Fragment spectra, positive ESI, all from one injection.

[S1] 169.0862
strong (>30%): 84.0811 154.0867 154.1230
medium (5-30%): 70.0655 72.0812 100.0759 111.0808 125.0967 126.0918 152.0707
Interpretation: Mass differences fit CO2 to 125.0967. Fragments with one fitting formula: 125.0967 C8H13O+, 111.0808 C7H11O+, 100.0759 C5H10NO+. tR 0.9 min.

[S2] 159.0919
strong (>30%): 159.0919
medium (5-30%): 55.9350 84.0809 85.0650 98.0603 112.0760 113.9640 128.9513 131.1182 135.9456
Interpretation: Best ion formula, uncertain: C10H11N2+. A better scan would help confirm this. tR 0.9 min.

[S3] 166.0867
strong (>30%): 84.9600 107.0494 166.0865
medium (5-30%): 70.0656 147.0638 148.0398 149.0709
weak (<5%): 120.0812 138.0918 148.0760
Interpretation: Ion formula C9H12NO2+; adduct and structure open. May be an in-source fragment. tR 0.9 min.

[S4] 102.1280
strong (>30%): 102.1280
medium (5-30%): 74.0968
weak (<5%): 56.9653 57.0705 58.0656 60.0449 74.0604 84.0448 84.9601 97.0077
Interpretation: Best ion formula, uncertain: C6H16N+. Likely class: Organonitrogen compounds. Estimated probability 0.66. tR 0.9 min.
Possible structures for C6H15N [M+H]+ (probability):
- Triethylamine, CCN(CC)CC 39%
- something else 61%
Peaks:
- 57.0705 C4H9+ (C2H7N lost)
- 58.0656 C3H8N+ (C3H8 lost)
- 74.0968 C4H12N+ (C2H4 lost)
- 102.1280 C6H16N+ (precursor)

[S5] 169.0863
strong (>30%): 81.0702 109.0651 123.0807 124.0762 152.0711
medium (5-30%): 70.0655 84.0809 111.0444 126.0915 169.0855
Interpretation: Mass differences fit C2H4O2 to 109.0651. Fragments with one fitting formula: 124.0762 C7H10NO+, 111.0444 C6H7O2+, 109.0651 C7H9O+, 81.0702 C6H9+. tR 0.9 min.

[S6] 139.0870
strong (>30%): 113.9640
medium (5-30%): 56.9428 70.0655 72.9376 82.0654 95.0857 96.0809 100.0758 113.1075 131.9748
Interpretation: Best ion formula, uncertain: C7H11N2O+. Some main peaks are unassigned, so the spectrum may be mixed. tR 0.9 min.

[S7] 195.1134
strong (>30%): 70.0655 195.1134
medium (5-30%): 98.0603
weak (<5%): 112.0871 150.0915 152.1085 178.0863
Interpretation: Tentatively O=C1C2CCCN2C(=O)C2CCCN12 or a related isomer (C10H14N2O2, [M+H]+). Estimated probability 0.51. tR 0.9 min.
Possible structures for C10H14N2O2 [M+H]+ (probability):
- O=C1C2CCCN2C(=O)C2CCCN12 51%
- C=CCC1NC(=O)C2CCCN2C1=O 3%
- something else 46%
Peaks:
- 70.0655 C4H8N+
- 98.0603 C5H8NO+ (C5H7NO lost)
- 150.0915 C9H12NO+ (CH3NO lost)
- 178.0863 C10H12NO2+ (NH3 lost)
- 195.1134 C10H15N2O2+ (precursor)

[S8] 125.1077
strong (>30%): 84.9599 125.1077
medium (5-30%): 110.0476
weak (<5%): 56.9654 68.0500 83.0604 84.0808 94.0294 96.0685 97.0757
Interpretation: Best ion formula, uncertain: C7H13N2+. A better scan would help confirm this. tR 0.9 min.

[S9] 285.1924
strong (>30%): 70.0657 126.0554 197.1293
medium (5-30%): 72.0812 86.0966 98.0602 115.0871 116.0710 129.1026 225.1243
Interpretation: Tentatively Melanocyte-inhibiting factor, CC(C)CC(NC(=O)C1CCCN1)C(=O)NCC(N)=O or a related isomer (C13H24N4O3, [M+H]+). A better scan would help confirm this. Estimated probability 0.66. tR 0.9 min.
Possible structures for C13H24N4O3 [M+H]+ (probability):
- Melanocyte-inhibiting factor, CC(C)CC(NC(=O)C1CCCN1)C(=O)NCC(N)=O 19%
- something else 81%
Peaks:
- 70.0657 C4H8N+
- 72.0812 C4H10N+
- 86.0966 C5H12N+
- 98.0602 C5H8NO+
- 115.0871 C5H11N2O+
- 116.0710 C5H10NO2+
- 126.0554 C6H8NO2+
- 129.1026 C6H13N2O+
- 197.1293 C10H17N2O2+ (C3H8N2O lost)
- 225.1243 C11H17N2O3+ (C2H8N2 lost)

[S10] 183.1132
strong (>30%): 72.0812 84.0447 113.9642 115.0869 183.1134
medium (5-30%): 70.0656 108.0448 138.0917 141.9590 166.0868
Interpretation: Ion formula C9H15N2O2+; adduct and structure open. A better scan would help confirm this. Estimated probability 0.97. tR 0.9 min.
Peaks:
- 70.0656 C4H8N+
- 72.0812 C4H10N+
- 84.0447 C4H6NO+ (C5H9NO lost)
- 108.0448 C6H6NO+ (C3H9NO lost)
- 115.0869 C5H11N2O+ (C4H4O lost)
- 138.0917 C8H12NO+ (CH3NO lost)
- 166.0868 C9H12NO2+ (NH3 lost)
- 183.1134 C9H15N2O2+ (precursor)

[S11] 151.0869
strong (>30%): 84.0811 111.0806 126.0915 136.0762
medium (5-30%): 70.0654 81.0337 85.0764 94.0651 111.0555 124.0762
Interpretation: Ion formula C8H11N2O+; adduct and structure open. May be an in-source fragment. Estimated probability 0.99. tR 0.9 min.
Peaks:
- 70.0654 C4H8N+ (C4H3NO lost)
- 81.0337 C5H5O+ (C3H6N2 lost)
- 84.0811 C5H10N+ (C3HNO lost)
- 85.0764 C4H9N2+ (C4H2O lost)
- 94.0651 C6H8N+ (C2H3NO lost)
- 111.0555 C5H7N2O+ (C3H4 lost)
- 111.0806 C7H11O+ (CN2 lost)
- 124.0762 C7H10NO+ (HCN lost)

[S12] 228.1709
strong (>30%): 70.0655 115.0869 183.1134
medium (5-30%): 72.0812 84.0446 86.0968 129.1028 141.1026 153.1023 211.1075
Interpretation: Best ion formula, uncertain: C11H22N3O2+. Estimated probability 0.81. tR 0.9 min.
Peaks:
- 70.0655 C4H8N+
- 72.0812 C4H10N+
- 84.0446 C4H6NO+
- 86.0968 C5H12N+
- 115.0869 C5H11N2O+
- 129.1028 C6H13N2O+ (C5H9NO lost)
- 141.1026 C7H13N2O+ (C4H9NO lost)
- 153.1023 C8H13N2O+ (C3H9NO lost)
- 183.1134 C9H15N2O2+ (C2H7N lost)

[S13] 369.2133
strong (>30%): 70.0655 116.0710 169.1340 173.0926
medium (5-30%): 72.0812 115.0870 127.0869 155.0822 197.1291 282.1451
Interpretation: Likely Pro-Val-Gly-Pro, CC(C)C(NC(=O)C1CCCN1)C(=O)NCC(=O)N1CCCC1C(=O)O or a close isomer (C17H28N4O5, [M+H]+). Likely class: Polypeptides. Estimated probability 0.73. tR 0.9 min.
Possible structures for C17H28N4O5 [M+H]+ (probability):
- Pro-Val-Gly-Pro, CC(C)C(NC(=O)C1CCCN1)C(=O)NCC(=O)N1CCCC1C(=O)O 73%
- something else 27%
Peaks:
- 70.0655 C4H8N+
- 72.0812 C4H10N+
- 115.0870 C5H11N2O+
- 116.0710 C5H10NO2+
- 127.0869 C6H11N2O+
- 155.0822 C7H11N2O2+
- 169.1340 C9H17N2O+
- 173.0926 C7H13N2O3+
- 197.1291 C10H17N2O2+
- 282.1451 C13H20N3O4+ (C4H9NO lost)

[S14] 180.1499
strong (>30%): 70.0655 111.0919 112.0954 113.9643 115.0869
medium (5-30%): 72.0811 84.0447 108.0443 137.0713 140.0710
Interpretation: Ion formula C10H18N3+; adduct and structure open. A better scan would help confirm this. Some main peaks are unassigned, so the spectrum may be mixed. tR 0.9 min.

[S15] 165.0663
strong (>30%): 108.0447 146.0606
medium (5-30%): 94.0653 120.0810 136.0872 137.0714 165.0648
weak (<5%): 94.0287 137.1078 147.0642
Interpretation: Likely formula C8H8N2O2 ([M+H]+, ion C8H9N2O2+). Estimated probability 0.76. tR 0.9 min.
Peaks:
- 94.0653 C6H8N+ (C2HNO2 lost)
- 108.0447 C6H6NO+ (C2H3NO lost)
- 137.0714 C7H9N2O+ (CO lost)
- 165.0648 C8H9N2O2+ (precursor)

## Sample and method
Source: Homo sapiens
MS platform: Q Exactive
Method: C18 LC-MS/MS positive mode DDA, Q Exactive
Treatment: peroxymonosulfate bleaching
Material: tooth crown (enamel and dentin)
Dataset: phase 3 300 human teeth samples
